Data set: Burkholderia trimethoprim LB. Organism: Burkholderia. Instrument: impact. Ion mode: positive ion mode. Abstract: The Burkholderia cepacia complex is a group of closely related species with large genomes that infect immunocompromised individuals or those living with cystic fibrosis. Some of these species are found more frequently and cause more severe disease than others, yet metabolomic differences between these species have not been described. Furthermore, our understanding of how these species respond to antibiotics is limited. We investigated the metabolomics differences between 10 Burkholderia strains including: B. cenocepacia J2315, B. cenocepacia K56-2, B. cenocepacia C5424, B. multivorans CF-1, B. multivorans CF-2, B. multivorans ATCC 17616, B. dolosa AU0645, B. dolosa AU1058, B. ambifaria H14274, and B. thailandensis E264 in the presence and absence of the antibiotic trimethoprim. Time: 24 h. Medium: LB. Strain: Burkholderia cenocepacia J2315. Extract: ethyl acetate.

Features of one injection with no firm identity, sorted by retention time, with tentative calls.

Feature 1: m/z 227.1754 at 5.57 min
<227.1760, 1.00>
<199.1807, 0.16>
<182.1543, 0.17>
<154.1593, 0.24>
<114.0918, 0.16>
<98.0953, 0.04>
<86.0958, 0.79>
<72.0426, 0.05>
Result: Tentatively Cyclo(L-leucyl-leucyl), CC(C)CC1NC(=O)C(CC(C)C)NC1=O or a related isomer (C12H22N2O2, [M+H]+). Likely class: Carboxylic acids and derivatives. (p = 0.52).
Annotated peaks: 86.0958 C5H12N+ (loss of C7H11NO2); 114.0918 C6H12NO+ (loss of C6H11NO); 154.1593 C10H20N+ (loss of C2H3NO2); 182.1543 C11H20NO+ (loss of CH3NO); 199.1807 C11H23N2O+ (loss of CO); 227.1760 precursor
Chance of each structure for C12H22N2O2 [M+H]+: Cyclo(L-leucyl-leucyl), CC(C)CC1NC(=O)C(CC(C)C)NC1=O: 0.52; Cyclo-(Leu-Ile), CCC(C)C1N=C(O)C(CC(C)C)N=C1O: 0.04; something else: 0.44

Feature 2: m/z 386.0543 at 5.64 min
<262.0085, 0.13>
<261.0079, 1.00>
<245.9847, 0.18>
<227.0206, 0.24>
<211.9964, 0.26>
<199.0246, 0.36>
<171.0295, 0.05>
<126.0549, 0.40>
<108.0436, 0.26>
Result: Low-mass fragments fit 171.0295 C7H7O5+, 126.0549 C6H8NO2+.

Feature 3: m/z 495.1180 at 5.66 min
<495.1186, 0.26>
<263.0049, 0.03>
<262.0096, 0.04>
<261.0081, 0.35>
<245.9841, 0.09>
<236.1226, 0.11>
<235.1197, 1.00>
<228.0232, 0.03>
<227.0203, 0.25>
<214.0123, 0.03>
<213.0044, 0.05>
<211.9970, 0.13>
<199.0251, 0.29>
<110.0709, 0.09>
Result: Formula candidates: C20H23N4O9S+, score 0.15. Low-mass fragments fit 110.0709 C5H8N3+.

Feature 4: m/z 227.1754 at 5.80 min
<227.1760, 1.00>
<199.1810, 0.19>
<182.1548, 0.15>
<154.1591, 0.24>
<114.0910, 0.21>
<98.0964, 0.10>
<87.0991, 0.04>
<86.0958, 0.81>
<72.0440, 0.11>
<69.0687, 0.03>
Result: Tentatively Cyclo(L-leucyl-leucyl), CC(C)CC1NC(=O)C(CC(C)C)NC1=O or a related isomer (C12H22N2O2, [M+H]+). Likely class: Carboxylic acids and derivatives. (p = 0.52).
Annotated peaks: 72.0440 C3H6NO+ (loss of C9H17NO); 86.0958 C5H12N+ (loss of C7H11NO2); 98.0964 C6H12N+ (loss of C6H11NO2); 114.0910 C6H12NO+ (loss of C6H11NO); 154.1591 C10H20N+ (loss of C2H3NO2); 182.1548 C11H20NO+ (loss of CH3NO); 199.1810 C11H23N2O+ (loss of CO); 227.1760 precursor
Chance of each structure for C12H22N2O2 [M+H]+: Cyclo(L-leucyl-leucyl), CC(C)CC1NC(=O)C(CC(C)C)NC1=O: 0.52; Cyclo-(Leu-Ile), CCC(C)C1N=C(O)C(CC(C)C)N=C1O: 0.04; something else: 0.44

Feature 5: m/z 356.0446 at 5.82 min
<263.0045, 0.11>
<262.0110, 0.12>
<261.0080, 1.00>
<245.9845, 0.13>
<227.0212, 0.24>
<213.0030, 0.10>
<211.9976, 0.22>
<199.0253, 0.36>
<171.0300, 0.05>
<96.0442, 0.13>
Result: Low-mass fragments fit 96.0442 C5H6NO+.

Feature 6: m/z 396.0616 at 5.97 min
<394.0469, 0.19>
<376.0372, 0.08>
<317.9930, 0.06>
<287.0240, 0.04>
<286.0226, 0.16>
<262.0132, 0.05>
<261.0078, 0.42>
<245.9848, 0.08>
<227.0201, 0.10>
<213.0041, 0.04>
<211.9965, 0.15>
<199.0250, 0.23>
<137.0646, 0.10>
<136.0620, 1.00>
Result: Formula candidates: C14H16N5O5P2+, score 0.23. Low-mass fragments fit 136.0620 C5H6N5+. Possible markers: 136.0620 (protonated adenine).

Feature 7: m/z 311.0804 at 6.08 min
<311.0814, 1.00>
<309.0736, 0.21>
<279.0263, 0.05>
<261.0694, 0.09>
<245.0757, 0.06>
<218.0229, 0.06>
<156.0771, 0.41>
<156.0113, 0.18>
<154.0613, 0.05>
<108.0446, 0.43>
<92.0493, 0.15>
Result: [M+H]+ of C12H14N4O4S, probably Sulfadimethoxine, COc1cc(NS(=O)(=O)c2ccc(N)cc2)nc(OC)n1. Likely class: Benzene and substituted derivatives. (p = 0.72).
Annotated peaks: 92.0493 C6H6N+ (*c1ccc(N)cc1); 108.0446 C6H6NO+; 154.0613 C6H8N3O2+ (*Nc1cc(OC)nc(OC)n1); 156.0113 C6H6NO2S+ (*S(=O)(=O)c1ccc(N)cc1); 156.0771 C6H10N3O2+ (*Nc1cc(OC)nc(OC)n1); 218.0229 C6H8N3O4S+ (*S(=O)(=O)Nc1cc(OC)nc(OC)n1); 311.0814 precursor
Chance of each structure for C12H14N4O4S [M+H]+: Sulfadimethoxine, COc1cc(NS(=O)(=O)c2ccc(N)cc2)nc(OC)n1: 0.72; sulphamoprine, COc1cc(OC)nc(NS(=O)(=O)c2ccc(N)cc2)n1: 0.17; Sulfadoxine, COc1ncnc(NS(=O)(=O)c2ccc(N)cc2)c1OC: 0.06; something else: 0.05

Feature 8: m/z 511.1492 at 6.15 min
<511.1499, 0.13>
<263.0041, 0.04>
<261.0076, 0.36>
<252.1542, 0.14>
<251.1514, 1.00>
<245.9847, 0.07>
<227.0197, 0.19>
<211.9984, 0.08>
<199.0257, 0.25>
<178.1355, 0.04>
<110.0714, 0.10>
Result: Formula candidates: C21H27N4O9S+, score 0.15. Low-mass fragments fit 110.0714 C5H8N3+.

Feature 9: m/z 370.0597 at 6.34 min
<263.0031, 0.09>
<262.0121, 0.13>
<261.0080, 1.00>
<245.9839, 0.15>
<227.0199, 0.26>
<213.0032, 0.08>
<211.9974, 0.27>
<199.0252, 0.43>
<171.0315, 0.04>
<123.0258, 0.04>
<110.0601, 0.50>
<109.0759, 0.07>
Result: Formula candidates: C16H12N5O4S+, score 0.27. Low-mass fragments fit 110.0601 C6H8NO+, 109.0759 C6H9N2+.

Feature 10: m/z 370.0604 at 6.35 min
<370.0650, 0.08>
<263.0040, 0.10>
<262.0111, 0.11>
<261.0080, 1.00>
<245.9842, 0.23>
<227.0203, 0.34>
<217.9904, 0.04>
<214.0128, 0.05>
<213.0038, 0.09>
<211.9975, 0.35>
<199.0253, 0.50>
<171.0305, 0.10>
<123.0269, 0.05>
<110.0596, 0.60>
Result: No annotation.

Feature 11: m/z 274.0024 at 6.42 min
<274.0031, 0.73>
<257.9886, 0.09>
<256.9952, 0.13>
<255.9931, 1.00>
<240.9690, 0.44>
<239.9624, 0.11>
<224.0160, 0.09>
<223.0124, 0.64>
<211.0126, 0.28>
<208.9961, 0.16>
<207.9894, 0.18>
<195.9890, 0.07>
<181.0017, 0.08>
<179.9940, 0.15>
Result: Likely formula C10H11NO2S3 ([M+H]+, ion C10H12NO2S3+). (p = 0.92).
Annotated peaks: 179.9940 C8H6NS2+ (loss of C2H6O2S); 195.9890 C8H6NOS2+ (loss of C2H6OS); 207.9894 C9H6NOS2+ (loss of CH6OS); 208.9961 C9H7NOS2+•; 211.0126 C9H9NOS2+•; 223.0124 C10H9NOS2+•; 240.9690 C9H7NOS3+•; 274.0031 precursor

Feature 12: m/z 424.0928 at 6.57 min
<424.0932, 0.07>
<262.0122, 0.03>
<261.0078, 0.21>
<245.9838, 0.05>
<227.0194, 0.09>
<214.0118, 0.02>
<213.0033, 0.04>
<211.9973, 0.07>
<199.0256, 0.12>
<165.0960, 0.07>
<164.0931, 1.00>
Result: Formula candidates: C16H20N5O5P2+, score 0.13. Low-mass fragments fit 164.0931 C7H10N5+.

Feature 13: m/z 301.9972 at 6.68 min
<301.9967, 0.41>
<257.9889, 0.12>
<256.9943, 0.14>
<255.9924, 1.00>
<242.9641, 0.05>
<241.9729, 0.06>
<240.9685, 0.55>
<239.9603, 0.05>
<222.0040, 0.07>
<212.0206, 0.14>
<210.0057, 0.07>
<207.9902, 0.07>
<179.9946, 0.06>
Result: Reads as metal adduct ion. (p = 0.57)

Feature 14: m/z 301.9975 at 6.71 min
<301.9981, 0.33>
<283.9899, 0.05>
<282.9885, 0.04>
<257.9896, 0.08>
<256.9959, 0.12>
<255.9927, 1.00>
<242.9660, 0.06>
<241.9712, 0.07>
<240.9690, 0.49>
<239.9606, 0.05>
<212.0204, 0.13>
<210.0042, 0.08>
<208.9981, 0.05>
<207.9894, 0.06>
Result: Reads as metal adduct ion. (p = 0.57)

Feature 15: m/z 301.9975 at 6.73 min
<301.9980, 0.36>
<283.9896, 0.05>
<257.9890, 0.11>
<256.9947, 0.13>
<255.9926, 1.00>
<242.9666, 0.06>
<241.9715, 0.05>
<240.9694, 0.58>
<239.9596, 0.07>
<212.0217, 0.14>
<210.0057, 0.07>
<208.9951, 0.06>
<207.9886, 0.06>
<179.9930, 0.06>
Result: Reads as metal adduct ion. (p = 0.57)
